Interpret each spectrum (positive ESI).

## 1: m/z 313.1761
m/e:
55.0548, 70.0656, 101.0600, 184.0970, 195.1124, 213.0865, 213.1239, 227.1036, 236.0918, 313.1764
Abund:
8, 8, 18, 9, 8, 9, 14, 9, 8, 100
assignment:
C4H7+, C4H8N+, C5H9O2+, C9H14NO3+ loss of C6H11NO2, C10H15N2O2+ loss of C5H10O3, C9H13N2O4+ loss of C6H12O, C10H17N2O3+ loss of C5H8O2, C10H15N2O4+ loss of C5H10O, C12H14NO4+ loss of C3H11NO, C15H25N2O5+ (precursor)
Result: Composition C15H25N2O5+; not identified further. A better scan would help confirm this. Eluted at 0.5 min.

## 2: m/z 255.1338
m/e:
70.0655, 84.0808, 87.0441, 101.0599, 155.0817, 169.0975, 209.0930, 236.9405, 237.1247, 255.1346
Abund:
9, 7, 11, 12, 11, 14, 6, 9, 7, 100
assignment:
C4H8N+ loss of C8H11NO4, C5H10N+ loss of C7H9NO4, C4H7O2+ loss of C8H12N2O2, C5H9O2+ loss of C7H10N2O2, C7H11N2O2+ loss of C5H8O2, C8H13N2O2+ loss of C4H6O2, C10H13N2O3+ loss of C2H6O, -, -, C12H19N2O4+ (precursor)
Result: Composition C12H19N2O4+; not identified further. A better scan would help confirm this. Eluted at 0.4 min.

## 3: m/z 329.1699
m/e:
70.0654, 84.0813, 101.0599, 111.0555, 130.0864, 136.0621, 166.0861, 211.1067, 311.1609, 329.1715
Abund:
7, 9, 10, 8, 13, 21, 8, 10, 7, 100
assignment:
C4H8N+, C5H10N+, C5H9O2+, C5H7N2O+, C6H12NO2+ loss of C9H13NO4, -, C9H12NO2+ loss of C6H13NO4, -, C15H23N2O5+ loss of H2O, C15H25N2O6+ (precursor)
Result: Ion formula probably C15H25N2O6+. A better scan would help confirm this. Eluted at 0.4 min.

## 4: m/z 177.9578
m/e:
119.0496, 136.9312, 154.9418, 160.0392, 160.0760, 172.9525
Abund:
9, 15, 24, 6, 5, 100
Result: Likely inorganic or metal-containing ion. Eluted at 0.6 min.

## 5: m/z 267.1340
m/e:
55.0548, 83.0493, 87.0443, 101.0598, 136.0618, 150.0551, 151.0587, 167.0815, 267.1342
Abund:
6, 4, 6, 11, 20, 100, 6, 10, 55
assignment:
C4H7+, C5H7O+ loss of C8H12N2O3, C4H7O2+ loss of C9H12N2O2, C5H9O2+ loss of C8H10N2O2, -, C8H8NO2+ loss of C5H11NO2, -, C8H11N2O2+ loss of C5H8O2, C13H19N2O4+ (precursor)
Result: Ion formula probably C13H19N2O4+. This ion alone may not settle the call. Eluted at 0.4 min.

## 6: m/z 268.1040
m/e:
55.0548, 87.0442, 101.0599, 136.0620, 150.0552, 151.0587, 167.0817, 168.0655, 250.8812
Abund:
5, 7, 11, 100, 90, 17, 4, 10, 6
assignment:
C4H7+, C4H7O2+ loss of C6H7N5O2, C5H9O2+ loss of C5H5N5O2, C5H6N5+ protonated adenine, C8H8NO2+ loss of C2H6N4O2, -, C8H11N2O2+ loss of C2H3N3O2, C8H10NO3+ loss of C2H4N4O, -
Result: [M+H]+ of C10H13N5O4, probably Adenosine, Nc1ncnc2c1ncn2C1OC(CO)C(O)C1O. Likely class: Purine nucleosides. Eluted at 0.4 min.
Candidates for C10H13N5O4 [M+H]+, with the chance of each: Adenosine, Nc1ncnc2c1ncn2C1OC(CO)C(O)C1O 74%; none of these 26%

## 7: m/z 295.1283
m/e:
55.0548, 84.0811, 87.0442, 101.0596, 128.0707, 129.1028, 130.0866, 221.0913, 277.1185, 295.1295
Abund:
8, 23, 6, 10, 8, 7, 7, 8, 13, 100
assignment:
C4H7+, C5H10N+, C4H7O2+, C5H9O2+ loss of C9H10N2O3, C6H10NO2+ loss of C8H9NO3, C6H13N2O+ loss of C8H6O4, C6H12NO2+ loss of C8H7NO3, -, C14H17N2O4+ loss of H2O, C14H19N2O5+ (precursor)
Result: Ion C14H19N2O5+, likely [M+H]+ of C14H18N2O5; structure open. A better scan would help confirm this. Eluted at 0.4 min.
Candidates for C14H18N2O5 [M+H]+, with the chance of each: NC(Cc1ccc(O)c(O)c1)C(=O)N1CCCC1C(=O)O 35%; O=C(O)C(Cc1ccc(O)c(O)c1)NC(=O)C1CCCN1 15%; none of these 50%

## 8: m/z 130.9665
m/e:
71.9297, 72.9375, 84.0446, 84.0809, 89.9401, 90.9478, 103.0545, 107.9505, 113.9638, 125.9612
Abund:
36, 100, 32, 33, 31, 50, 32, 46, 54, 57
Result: Likely inorganic or metal-containing ion. Eluted at 0.5 min.

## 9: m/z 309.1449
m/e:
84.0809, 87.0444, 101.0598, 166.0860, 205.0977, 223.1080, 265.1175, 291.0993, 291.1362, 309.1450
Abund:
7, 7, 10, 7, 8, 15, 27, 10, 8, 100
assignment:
C5H10N+, C4H7O2+, C5H9O2+, C9H12NO2+ loss of C6H9NO3, C11H13N2O2+ loss of C4H8O3, C11H15N2O3+ loss of C4H6O2, -, -, -, C15H21N2O5+ (precursor)
Result: Ion formula probably C15H21N2O5+. A better scan would help confirm this. Eluted at 0.5 min.

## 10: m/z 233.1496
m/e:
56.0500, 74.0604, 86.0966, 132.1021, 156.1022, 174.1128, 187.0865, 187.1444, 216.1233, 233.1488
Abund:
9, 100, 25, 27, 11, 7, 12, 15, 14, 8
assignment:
C3H6N+ loss of C7H15NO4, C3H8NO+ loss of C7H13NO3, C5H12N+ loss of C5H9NO4, C6H14NO2+ loss of C4H7NO2, C8H14NO2+ loss of C2H7NO2, C8H16NO3+ loss of C2H5NO, -, C9H19N2O2+ loss of CH2O2, C10H18NO4+ loss of NH3, C10H21N2O4+ (precursor)
Result: Ion C10H21N2O4+, likely [M+H]+ of C10H20N2O4; structure open. Likely class: Carboxylic acids and derivatives. Eluted at 0.6 min.
Candidates for C10H20N2O4 [M+H]+, with the chance of each: Threonylleucine, CC(C)CC(NC(=O)C(N)C(C)O)C(=O)O 30%; Thr-Ile, CCC(C)C(NC(=O)C(N)C(C)O)C(=O)O 10%; none of these 60%

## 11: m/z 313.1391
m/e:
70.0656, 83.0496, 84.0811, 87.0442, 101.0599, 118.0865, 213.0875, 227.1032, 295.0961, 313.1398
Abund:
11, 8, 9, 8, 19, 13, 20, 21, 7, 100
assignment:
C4H8N+, C5H7O+, C5H10N+, C4H7O2+, C5H9O2+, C5H12NO2+ loss of C9H9NO4, C9H13N2O4+ loss of C5H8O2, C10H15N2O4+ loss of C4H6O2, -, C14H21N2O6+ (precursor)
Result: Ion formula probably C14H21N2O6+. A better scan would help confirm this. Eluted at 0.4 min.
Candidates for C14H20N2O6 [M+H]+, with the chance of each: CC(C)(C)OC(=O)N1CCCC1C(=O)ON1C(=O)CCC1=O 10%; none of these 90%

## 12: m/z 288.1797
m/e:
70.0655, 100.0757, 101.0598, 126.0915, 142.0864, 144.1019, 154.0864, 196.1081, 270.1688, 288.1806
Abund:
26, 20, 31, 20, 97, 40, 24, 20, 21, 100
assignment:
C4H8N+, C5H10NO+ loss of C9H16O4, C5H9O2+ loss of C9H17NO3, C7H12NO+ loss of C7H14O4, C7H12NO2+ loss of C7H14O3, C7H14NO2+ loss of C7H12O3, C8H12NO2+ loss of C6H14O3, -, -, C14H26NO5+ (precursor)
Result: Ion formula probably C14H26NO5+. A better scan would help confirm this. Eluted at 0.5 min.

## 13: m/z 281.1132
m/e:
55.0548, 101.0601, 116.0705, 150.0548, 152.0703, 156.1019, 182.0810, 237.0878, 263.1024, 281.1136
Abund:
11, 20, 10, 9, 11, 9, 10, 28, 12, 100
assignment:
C4H7+, C5H9O2+ loss of C8H8N2O3, C5H10NO2+ loss of C8H7NO3, C8H8NO2+ loss of C5H9NO3, C8H10NO2+ loss of C5H7NO3, C8H14NO2+ loss of C5H3NO3, C9H12NO3+ loss of C4H5NO2, C11H13N2O4+ loss of C2H4O, C13H15N2O4+ loss of H2O, C13H17N2O5+ (precursor)
Result: Ion C13H17N2O5+, likely [M+H]+ of C13H16N2O5; structure open. Eluted at 0.4 min.

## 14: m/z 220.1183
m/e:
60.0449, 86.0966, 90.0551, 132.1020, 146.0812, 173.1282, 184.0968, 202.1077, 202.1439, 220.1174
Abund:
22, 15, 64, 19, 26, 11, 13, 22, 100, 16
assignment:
C2H6NO+ loss of C7H12O4, C5H12N+ loss of C4H6O5, C3H8NO2+ loss of C6H10O3, C6H14NO2+ loss of C3H4O3, C6H12NO3+ from *NC(=O)C(O)C(C)(C)CO, -, C9H14NO3+ loss of 2 H2O, C9H16NO4+ loss of H2O, -, C9H18NO5+ (precursor)
Result: [M+H]+ of C9H17NO5, probably pantothenic acid, CC(C)(CO)C(O)C(=O)NCCC(=O)O. Eluted at 0.5 min.
Candidates for C9H17NO5 [M+H]+, with the chance of each: pantothenic acid, CC(C)(CO)C(O)C(=O)NCCC(=O)O 82%; none of these 18%

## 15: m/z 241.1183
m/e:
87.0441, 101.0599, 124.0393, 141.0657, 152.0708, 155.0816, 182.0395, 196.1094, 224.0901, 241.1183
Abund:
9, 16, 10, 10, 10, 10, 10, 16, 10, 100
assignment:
C4H7O2+ loss of C7H10N2O2, C5H9O2+ loss of C6H8N2O2, C6H6NO2+ loss of C5H11NO2, C6H9N2O2+ loss of C5H8O2, C8H10NO2+ loss of C3H7NO2, C7H11N2O2+ loss of C4H6O2, -, -, -, C11H17N2O4+ (precursor)
Result: Composition C11H17N2O4+; not identified further. Eluted at 0.4 min.

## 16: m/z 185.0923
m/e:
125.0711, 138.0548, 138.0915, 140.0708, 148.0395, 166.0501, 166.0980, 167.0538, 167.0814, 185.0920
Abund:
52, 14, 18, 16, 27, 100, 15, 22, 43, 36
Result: Composition C8H13N2O3+; not identified further. Eluted at 0.4 min.

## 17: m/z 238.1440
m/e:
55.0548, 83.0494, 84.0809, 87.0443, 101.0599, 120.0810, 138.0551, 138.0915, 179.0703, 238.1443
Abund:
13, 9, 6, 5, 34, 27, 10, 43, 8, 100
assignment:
C4H7+ loss of C9H13NO3, C5H7O+ loss of C8H13NO2, C5H10N+ loss of C8H10O3, C4H7O2+ loss of C9H13NO, C5H9O2+ loss of C8H11NO, C8H10N+ loss of C5H10O3, C7H8NO2+ loss of C6H12O, C8H12NO+ loss of C5H8O2, C10H11O3+ loss of C3H9N, C13H20NO3+ (precursor)
Result: Ion C13H20NO3+, likely [M+H]+ of C13H19NO3; structure open. Eluted at 0.5 min.
Candidates for C13H19NO3 [M+H]+, with the chance of each: 7-Angelylretronecine, CC=C(C)C(=O)OC1CCN2CC=C(CO)C12 38%; CC=C(C)C(=O)OCC1=CCN2CCC(O)C12 7%; CC=C(C)C(=O)OCC1=CCN2CC(O)CC12 6%; CC=C(C)C(=O)OC1CC2C(CO)=CCN2C1 5%; none of these 44%

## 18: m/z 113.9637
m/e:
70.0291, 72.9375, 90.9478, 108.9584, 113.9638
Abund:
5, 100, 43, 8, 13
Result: Probably not a sample metabolite as such: iron adduct ion, FeC2H4NO+. Eluted at 0.4 min.

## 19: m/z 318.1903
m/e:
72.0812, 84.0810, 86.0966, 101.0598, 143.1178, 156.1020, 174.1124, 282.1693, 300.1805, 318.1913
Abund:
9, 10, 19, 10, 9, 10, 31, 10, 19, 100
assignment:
C4H10N+, C5H10N+, C5H12N+, C5H9O2+, -, C8H14NO2+ loss of C7H14O4, C8H16NO3+ loss of C7H12O3, -, C15H26NO5+ loss of H2O, C15H28NO6+ (precursor)
Result: Ion formula probably C15H28NO6+. Eluted at 0.5 min.

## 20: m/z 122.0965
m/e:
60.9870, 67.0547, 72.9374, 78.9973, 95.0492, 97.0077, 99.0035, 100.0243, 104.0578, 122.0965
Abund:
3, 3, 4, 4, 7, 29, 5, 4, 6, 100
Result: Ion formula probably C8H12N+. A better scan would help confirm this. Eluted at 0.5 min.

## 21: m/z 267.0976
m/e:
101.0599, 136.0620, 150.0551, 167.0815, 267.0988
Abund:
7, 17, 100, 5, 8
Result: Formula candidates: C12H15N2O5+ (score 0.89, explains 81%). The first would be C12H14N2O5 as [M+H]+. Assuming C12H15N2O5+: fragments: 167.0815 C8H11N2O2+, 150.0551 C8H8NO2+, 101.0599 C5H9O2+. Eluted at 0.4 min.

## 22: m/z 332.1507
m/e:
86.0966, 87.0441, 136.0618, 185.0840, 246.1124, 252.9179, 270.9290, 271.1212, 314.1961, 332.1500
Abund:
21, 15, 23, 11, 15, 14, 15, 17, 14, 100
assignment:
C5H12N+, C4H7O2+, -, C12H11NO+•, C14H16NO3+ loss of C4H6O2, -, -, C16H17NO3+•, -, C18H22NO5+ (precursor)
Result: Ion formula probably C18H22NO5+. A better scan would help confirm this. Eluted at 0.5 min.

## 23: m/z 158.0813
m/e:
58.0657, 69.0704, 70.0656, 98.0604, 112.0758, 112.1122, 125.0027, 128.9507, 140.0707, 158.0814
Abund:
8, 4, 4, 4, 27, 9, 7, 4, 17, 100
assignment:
C3H8N+ loss of C4H4O3, C5H9+ loss of C2H3NO3, C4H8N+ loss of C3H4O3, C5H8NO+ loss of C2H4O2, C6H10NO+ loss of CH2O2, -, -, -, C7H10NO2+ loss of H2O, C7H12NO3+ (precursor)
Result: Ion C7H12NO3+, likely [M+H]+ of C7H11NO3; structure open. Eluted at 0.5 min.

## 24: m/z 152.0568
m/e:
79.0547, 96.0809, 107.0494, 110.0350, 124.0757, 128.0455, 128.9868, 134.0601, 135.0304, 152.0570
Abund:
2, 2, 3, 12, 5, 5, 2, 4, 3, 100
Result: Composition C5H6N5O+; not identified further. Eluted at 0.5 min.

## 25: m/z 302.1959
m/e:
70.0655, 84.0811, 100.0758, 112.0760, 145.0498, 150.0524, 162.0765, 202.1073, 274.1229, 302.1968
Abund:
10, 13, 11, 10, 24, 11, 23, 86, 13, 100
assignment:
C4H8N+, C5H10N+, C5H10NO+, C6H10NO+ loss of C9H18O4, C6H9O4+ loss of C9H19NO, -, C6H12NO4+ loss of C9H16O, C9H16NO4+ loss of C6H12O, -, C15H28NO5+ (precursor)
Result: Ion C15H28NO5+, likely [M+H]+ of C15H27NO5; structure open. Eluted at 0.5 min.

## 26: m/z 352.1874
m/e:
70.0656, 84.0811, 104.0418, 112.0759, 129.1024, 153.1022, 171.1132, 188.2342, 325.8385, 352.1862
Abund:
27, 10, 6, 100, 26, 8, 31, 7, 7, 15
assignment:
C4H8N+, C5H10N+, -, C6H10NO+, C6H13N2O+, C8H13N2O+ loss of C9H13NO4, C8H15N2O2+ loss of C9H11NO3, -, -, C17H26N3O5+ (precursor)
Result: Ion formula probably C17H26N3O5+. Eluted at 0.5 min.

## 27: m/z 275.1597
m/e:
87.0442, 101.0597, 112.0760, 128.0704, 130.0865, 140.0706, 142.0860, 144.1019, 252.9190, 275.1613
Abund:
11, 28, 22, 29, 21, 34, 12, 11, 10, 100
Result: Small ions: 144.1019 C7H14NO2+, 142.0860 C7H12NO2+, 140.0706 C7H10NO2+, 130.0865 C6H12NO2+, 128.0704 C6H10NO2+, 112.0760 C6H10NO+, 101.0597 C5H9O2+, 87.0442 C4H7O2+. Formula candidates: C12H23N2O5+ (score 0.11, explains 75%). Eluted at 0.5 min.

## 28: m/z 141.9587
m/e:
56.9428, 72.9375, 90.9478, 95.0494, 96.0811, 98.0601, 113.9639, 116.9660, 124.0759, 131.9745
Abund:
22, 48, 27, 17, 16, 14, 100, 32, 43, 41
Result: Probably not a sample metabolite as such: iron adduct ion, FeC3H4NO2+. Eluted at 0.5 min.

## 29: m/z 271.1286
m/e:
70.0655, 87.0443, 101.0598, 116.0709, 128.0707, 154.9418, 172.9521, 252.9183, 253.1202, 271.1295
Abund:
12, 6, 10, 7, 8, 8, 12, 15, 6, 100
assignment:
C4H8N+, C4H7O2+ loss of C8H12N2O3, C5H9O2+ loss of C7H10N2O3, C5H10NO2+ loss of C7H9NO3, C6H10NO2+ loss of C6H9NO3, -, -, -, -, C12H19N2O5+ (precursor)
Result: Ion C12H19N2O5+, likely [M+H]+ of C12H18N2O5; structure open. Likely class: Carboxylic acids and derivatives. A better scan would help confirm this. Eluted at 0.4 min.

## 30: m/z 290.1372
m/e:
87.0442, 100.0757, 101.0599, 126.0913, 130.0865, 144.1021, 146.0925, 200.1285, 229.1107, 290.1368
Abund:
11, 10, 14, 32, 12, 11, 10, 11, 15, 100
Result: Small ions: 146.0925 C5H12N3O2+, 144.1021 C7H14NO2+, 130.0865 C6H12NO2+, 126.0913 C7H12NO+, 101.0599 C5H9O2+, 100.0757 C5H10NO+, 87.0442 C4H7O2+. Eluted at 0.4 min.

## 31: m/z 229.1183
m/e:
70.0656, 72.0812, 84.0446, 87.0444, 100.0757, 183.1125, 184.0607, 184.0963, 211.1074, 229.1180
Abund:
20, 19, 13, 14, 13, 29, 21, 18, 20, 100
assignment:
C4H8N+ loss of C6H9NO4, C4H10N+ loss of C6H7NO4, C4H6NO+ loss of C6H11NO3, C4H7O2+ loss of C6H10N2O2, C5H10NO+ loss of C5H7NO3, C9H15N2O2+ loss of CH2O2, C8H10NO4+ loss of C2H7N, C9H14NO3+ loss of CH3NO, C10H15N2O3+ loss of H2O, C10H17N2O4+ (precursor)
Result: Ion C10H17N2O4+, likely [M+H]+ of C10H16N2O4; structure open. Eluted at 0.4 min.

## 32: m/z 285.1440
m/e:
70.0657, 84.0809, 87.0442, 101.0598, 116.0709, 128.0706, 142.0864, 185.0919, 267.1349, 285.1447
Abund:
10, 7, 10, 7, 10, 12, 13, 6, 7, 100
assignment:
C4H8N+, C5H10N+, C4H7O2+ loss of C9H14N2O3, C5H9O2+ loss of C8H12N2O3, C5H10NO2+ loss of C8H11NO3, C6H10NO2+ loss of C7H11NO3, C7H12NO2+ loss of C6H9NO3, C8H13N2O3+ loss of C5H8O2, C13H19N2O4+ loss of H2O, C13H21N2O5+ (precursor)
Result: Ion formula probably C13H21N2O5+. Likely class: Carboxylic acids and derivatives. A better scan would help confirm this. Eluted at 0.4 min.

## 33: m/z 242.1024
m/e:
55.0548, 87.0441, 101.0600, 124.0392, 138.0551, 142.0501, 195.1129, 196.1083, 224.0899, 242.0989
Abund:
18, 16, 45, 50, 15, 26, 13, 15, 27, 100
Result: Small ions: 142.0501 C6H8NO3+, 138.0551 C7H8NO2+, 124.0392 C6H6NO2+, 101.0600 C5H9O2+, 87.0441 C4H7O2+. Eluted at 0.5 min.

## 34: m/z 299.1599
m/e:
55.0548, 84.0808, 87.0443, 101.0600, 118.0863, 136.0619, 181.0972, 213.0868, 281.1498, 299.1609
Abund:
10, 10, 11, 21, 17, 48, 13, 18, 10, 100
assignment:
C4H7+, C5H10N+, C4H7O2+, C5H9O2+ loss of C9H14N2O3, C5H12NO2+ loss of C9H11NO3, -, C9H13N2O2+ loss of C5H10O3, C9H13N2O4+ loss of C5H10O, C14H21N2O4+ loss of H2O, C14H23N2O5+ (precursor)
Result: Composition C14H23N2O5+; not identified further. A better scan would help confirm this. Eluted at 0.4 min.

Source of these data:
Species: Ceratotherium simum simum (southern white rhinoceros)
Mass spectrometer: Q Exactive
Study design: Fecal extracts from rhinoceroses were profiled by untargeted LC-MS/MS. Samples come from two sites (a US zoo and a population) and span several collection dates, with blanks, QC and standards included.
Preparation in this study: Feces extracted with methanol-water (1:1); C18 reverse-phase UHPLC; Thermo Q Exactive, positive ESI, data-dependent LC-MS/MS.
Health: healthy
Extract: methanol-water (1:1)
Method: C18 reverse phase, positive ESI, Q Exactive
Latitude and longitude as deposited: 32.88 N, 117.23 W
Setting: zoo
Material: feces
Sex: female
Study: SD Zoo - Rhino fecal samples 2019
